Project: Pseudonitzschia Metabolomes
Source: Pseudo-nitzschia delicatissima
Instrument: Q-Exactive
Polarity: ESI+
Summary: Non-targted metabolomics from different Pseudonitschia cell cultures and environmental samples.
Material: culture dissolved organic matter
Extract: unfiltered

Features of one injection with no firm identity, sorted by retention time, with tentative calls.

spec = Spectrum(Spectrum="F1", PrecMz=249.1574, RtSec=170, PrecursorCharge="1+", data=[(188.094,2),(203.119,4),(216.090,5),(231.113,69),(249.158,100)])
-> The ion is C12H22N2NaO2+. This ion alone may not settle the call.

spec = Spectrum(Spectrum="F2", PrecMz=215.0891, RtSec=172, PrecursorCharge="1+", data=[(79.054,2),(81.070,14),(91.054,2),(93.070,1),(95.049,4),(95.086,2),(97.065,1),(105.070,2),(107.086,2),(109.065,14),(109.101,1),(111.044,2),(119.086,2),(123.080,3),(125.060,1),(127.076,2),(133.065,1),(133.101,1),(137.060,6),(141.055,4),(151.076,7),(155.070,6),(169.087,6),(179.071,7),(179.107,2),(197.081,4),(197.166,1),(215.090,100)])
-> Ion formula probably C8H16NaO5+. This spectrum alone may not be enough to confirm it.
Assigned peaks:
- 79.054 C6H7+
- 81.070 C6H9+
- 91.054 C7H7+
- 93.070 C7H9+
- 95.049 C6H7O+
- 95.086 C7H11+
- 97.065 C6H9O+
- 105.070 C8H9+
- 107.086 C8H11+
- 109.065 C7H9O+
- 111.044 C6H7O2+
- 123.080 C8H11O+ loss of H5NaO4
- 125.060 C7H9O2+ loss of CH7NaO3
- 127.076 C7H11O2+ loss of CH5NaO3
- 137.060 C8H9O2+ loss of H7NaO3
- 141.055 C7H9O3+ loss of CH7NaO2
- 155.070 C8H11O3+ loss of H5NaO2
- 215.090 C8H16NaO5+ precursor

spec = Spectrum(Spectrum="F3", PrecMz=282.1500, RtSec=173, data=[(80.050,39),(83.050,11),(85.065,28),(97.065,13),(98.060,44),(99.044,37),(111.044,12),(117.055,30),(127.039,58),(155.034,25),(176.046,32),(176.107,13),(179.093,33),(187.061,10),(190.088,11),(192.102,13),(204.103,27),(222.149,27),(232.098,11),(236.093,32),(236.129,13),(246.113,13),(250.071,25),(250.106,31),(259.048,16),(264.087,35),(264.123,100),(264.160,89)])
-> Mass differences fit C6H6 to 204.103. Small ions: 117.055 C5H9O3+, 111.044 C6H7O2+, 99.044 C5H7O2+, 98.060 C5H8NO+, 97.065 C6H9O+, 85.065 C5H9O+, 83.050 C5H7O+, 80.050 C5H6N+. No formula scored well. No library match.

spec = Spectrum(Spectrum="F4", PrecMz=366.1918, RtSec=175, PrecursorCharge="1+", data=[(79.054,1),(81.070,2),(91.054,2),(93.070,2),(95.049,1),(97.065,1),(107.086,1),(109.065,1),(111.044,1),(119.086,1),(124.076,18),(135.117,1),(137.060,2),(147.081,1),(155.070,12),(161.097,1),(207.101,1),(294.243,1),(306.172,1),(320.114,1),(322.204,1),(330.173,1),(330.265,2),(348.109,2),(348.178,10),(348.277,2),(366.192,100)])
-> Ion formula probably C19H28NO6+.
Assigned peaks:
- 81.070 C6H9+
- 91.054 C7H7+
- 93.070 C7H9+
- 95.049 C6H7O+
- 97.065 C6H9O+
- 107.086 C8H11+
- 109.065 C7H9O+
- 111.044 C6H7O2+
- 119.086 C9H11+
- 124.076 C7H10NO+
- 137.060 C8H9O2+
- 147.081 C10H11O+
- 155.070 C8H11O3+
- 207.101 C12H15O3+
- 366.192 C19H28NO6+ precursor

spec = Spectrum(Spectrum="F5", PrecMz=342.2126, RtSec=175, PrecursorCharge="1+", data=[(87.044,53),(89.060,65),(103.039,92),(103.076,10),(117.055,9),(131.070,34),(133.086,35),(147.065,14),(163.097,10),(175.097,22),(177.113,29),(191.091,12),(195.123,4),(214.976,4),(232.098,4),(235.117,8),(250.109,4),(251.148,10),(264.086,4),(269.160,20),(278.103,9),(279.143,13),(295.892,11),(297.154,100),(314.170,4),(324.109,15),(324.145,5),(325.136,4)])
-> Tentatively CCOC(=O)COCCOCCOCCOCCOCCO or a related isomer (C14H28O8, [M+NH4]+).
Assigned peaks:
- 87.044 C4H7O2+
- 89.060 C4H9O2+
- 103.039 C4H7O3+
- 103.076 C5H11O2+
- 117.055 C5H9O3+
- 131.070 C6H11O3+
- 133.086 C6H13O3+
- 147.065 C6H11O4+
- 163.097 C7H15O4+
- 175.097 C8H15O4+
- 177.113 C8H17O4+
- 251.148 C11H23O6+ loss of C3H9NO2
- 269.160 C11H25O7+ loss of C3H7NO
- 297.154 C12H25O8+ loss of C2H7N
Structure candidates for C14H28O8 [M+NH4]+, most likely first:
- 0.42 CCOC(=O)COCCOCCOCCOCCOCCO
- 0.58 something else

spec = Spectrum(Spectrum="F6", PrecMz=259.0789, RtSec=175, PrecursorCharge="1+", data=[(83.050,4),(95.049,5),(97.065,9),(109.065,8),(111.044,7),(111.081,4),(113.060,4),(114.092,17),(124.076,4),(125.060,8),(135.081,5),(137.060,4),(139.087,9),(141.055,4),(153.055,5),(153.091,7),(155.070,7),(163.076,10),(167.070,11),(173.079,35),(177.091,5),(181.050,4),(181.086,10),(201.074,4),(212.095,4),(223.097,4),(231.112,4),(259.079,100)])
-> Ion formula probably C9H16NaO7+. This ion alone may not settle the call.
Assigned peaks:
- 83.050 C5H7O+
- 95.049 C6H7O+
- 97.065 C6H9O+
- 109.065 C7H9O+
- 111.044 C6H7O2+
- 111.081 C7H11O+
- 113.060 C6H9O2+
- 125.060 C7H9O2+
- 137.060 C8H9O2+
- 141.055 C7H9O3+
- 153.055 C8H9O3+
- 155.070 C8H11O3+
- 167.070 C9H11O3+ loss of H5NaO4
- 173.079 C6H14NaO4+ loss of C3H2O3
- 181.050 C9H9O4+ loss of H7NaO3
- 201.074 C7H14NaO5+ loss of C2H2O2
- 259.079 C9H16NaO7+ precursor

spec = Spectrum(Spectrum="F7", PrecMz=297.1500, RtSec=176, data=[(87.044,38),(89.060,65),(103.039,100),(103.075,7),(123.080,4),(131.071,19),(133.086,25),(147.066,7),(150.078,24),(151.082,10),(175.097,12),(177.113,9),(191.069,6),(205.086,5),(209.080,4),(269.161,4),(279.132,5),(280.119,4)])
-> Reads as magnesium adduct ion (MgC10H24N3O4Na+).

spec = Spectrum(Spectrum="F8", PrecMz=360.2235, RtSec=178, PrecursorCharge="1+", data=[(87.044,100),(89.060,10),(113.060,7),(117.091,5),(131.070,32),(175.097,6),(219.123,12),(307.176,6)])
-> Ion formula probably C14H34NO9+. This ion alone may not settle the call.
Assigned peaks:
- 87.044 C4H7O2+
- 89.060 C4H9O2+
- 113.060 C6H9O2+
- 117.091 C6H13O2+
- 131.070 C6H11O3+
- 175.097 C8H15O4+
- 307.176 C14H27O7+ loss of 2 H2O + NH3

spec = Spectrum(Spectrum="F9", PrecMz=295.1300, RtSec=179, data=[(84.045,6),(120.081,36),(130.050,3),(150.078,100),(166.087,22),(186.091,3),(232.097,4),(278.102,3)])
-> Likely Glutamylphenylalanine, NC(CCC(=O)NC(Cc1ccccc1)C(=O)O)C(=O)O (C14H18N2O5, [M+H]+).

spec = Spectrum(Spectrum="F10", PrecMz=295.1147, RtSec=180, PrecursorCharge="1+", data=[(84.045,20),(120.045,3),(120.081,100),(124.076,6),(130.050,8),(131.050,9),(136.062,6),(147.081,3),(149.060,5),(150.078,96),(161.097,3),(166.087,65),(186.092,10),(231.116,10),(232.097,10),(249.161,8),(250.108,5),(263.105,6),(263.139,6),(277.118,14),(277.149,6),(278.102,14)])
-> Likely formula C11H14N6O4 ([M+H]+, ion C11H15N6O4+). A better scan would help confirm this.
Assigned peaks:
- 84.045 C4H6NO+
- 120.081 C8H10N+
- 124.076 C7H10NO+
- 130.050 C5H8NO3+
- 136.062 C5H6N5+
- 150.078 C6H8N5+
Structure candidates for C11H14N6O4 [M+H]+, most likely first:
- 0.17 COC(=O)C(NC(=O)Nc1ncnc2nc[nH]c12)C(C)O (in silico)
- 0.83 something else

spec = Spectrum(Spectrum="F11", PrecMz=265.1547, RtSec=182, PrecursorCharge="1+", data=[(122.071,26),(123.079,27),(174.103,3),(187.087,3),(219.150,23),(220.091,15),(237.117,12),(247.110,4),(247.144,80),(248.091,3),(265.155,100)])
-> Ion formula probably C14H21N2O3+.
Assigned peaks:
- 219.150 C13H19N2O+ loss of CH2O2
- 247.144 C14H19N2O2+ loss of H2O
- 265.155 C14H21N2O3+ precursor

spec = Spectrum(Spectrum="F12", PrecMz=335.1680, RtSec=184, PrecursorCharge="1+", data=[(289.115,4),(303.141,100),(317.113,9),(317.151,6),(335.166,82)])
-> Mass differences fit CH4O to 303.141. Tentative formulas, best first: C19H27O3S+, score 0.18. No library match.

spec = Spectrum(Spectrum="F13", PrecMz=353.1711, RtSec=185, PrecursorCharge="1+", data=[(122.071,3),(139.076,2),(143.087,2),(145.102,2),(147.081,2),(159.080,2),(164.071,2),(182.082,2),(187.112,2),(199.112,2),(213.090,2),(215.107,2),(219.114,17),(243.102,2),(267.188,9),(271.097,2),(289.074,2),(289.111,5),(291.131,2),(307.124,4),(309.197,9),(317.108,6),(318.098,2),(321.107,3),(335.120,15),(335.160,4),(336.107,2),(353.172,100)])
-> Ion formula probably C17H25N2O6+. A better scan would help confirm this.

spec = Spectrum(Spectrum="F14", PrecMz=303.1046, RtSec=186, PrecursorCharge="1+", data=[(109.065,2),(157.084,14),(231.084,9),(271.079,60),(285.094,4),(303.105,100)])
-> Mass differences fit CH4O to 271.079. Tentative formulas, best first: C11H20NaO8+, score 0.44. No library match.

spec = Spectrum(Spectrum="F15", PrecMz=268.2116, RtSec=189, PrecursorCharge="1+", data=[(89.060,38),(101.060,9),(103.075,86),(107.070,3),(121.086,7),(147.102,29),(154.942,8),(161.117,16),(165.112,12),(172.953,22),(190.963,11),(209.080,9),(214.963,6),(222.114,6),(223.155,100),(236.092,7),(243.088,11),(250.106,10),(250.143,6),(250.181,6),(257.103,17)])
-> Likely formula C12H26O5 ([M+NH4]+, ion C12H30NO5+). Class: Organooxygen compounds.
Assigned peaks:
- 89.060 C4H9O2+
- 101.060 C5H9O2+
- 103.075 C5H11O2+
- 121.086 C5H13O3+
- 147.102 C7H15O3+
- 165.112 C7H17O4+
- 223.155 C10H23O5+ loss of C2H7N

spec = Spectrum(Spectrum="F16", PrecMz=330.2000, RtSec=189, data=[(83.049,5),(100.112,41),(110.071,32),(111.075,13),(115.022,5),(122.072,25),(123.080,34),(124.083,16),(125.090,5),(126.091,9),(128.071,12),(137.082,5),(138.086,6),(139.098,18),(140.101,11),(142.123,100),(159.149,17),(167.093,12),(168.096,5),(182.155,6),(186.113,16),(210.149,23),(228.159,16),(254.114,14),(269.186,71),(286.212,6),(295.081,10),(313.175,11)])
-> Mass differences fit NH3 to 313.175. Small ions: 167.093 C7H11N4O+, 159.149 C8H19N2O+, 142.123 C8H16NO+, 139.098 C6H11N4+, 137.082 C6H9N4+, 128.071 C6H10NO2+, 123.080 C8H11O+, 122.072 C6H8N3+, 110.071 C5H8N3+, 100.112 C6H14N+. Possible markers: 110.071 (histidine immonium). No formula scored well. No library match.

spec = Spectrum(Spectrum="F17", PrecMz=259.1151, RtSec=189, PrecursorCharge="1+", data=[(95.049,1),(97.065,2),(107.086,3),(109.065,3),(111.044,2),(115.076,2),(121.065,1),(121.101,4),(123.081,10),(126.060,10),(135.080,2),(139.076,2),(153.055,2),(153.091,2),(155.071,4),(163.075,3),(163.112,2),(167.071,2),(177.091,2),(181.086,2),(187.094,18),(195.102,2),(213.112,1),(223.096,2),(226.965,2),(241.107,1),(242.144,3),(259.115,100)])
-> Ion formula probably C10H20NaO6+. This ion alone may not settle the call.
Assigned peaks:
- 95.049 C6H7O+
- 97.065 C6H9O+
- 107.086 C8H11+
- 109.065 C7H9O+
- 111.044 C6H7O2+
- 115.076 C6H11O2+
- 121.065 C8H9O+
- 121.101 C9H13+
- 123.081 C8H11O+
- 135.080 C9H11O+
- 139.076 C8H11O2+
- 153.055 C8H9O3+
- 153.091 C9H13O2+
- 155.071 C8H11O3+
- 163.075 C10H11O2+ loss of H9NaO4
- 167.071 C9H11O3+ loss of CH9NaO3
- 181.086 C10H13O3+ loss of H7NaO3
- 187.094 C7H16NaO4+ loss of C3H4O2
- 259.115 C10H20NaO6+ precursor

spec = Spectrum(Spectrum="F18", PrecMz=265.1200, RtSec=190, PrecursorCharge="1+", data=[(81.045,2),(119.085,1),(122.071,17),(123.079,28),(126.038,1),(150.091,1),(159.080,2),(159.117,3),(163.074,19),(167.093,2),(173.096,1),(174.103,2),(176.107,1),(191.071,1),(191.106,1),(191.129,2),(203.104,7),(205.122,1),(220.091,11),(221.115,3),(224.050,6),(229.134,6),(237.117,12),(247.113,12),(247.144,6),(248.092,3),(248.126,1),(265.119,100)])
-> Small ions: 174.103 C10H12N3+, 159.117 C12H15+, 122.071 C6H8N3+, 81.045 C4H5N2+. Tentative formulas, best first: C14H13N6+, score 0.13. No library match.

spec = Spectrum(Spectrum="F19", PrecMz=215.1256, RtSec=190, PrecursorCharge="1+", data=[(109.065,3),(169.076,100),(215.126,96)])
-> The ion is C9H20NaO4+. This ion alone may not settle the call.
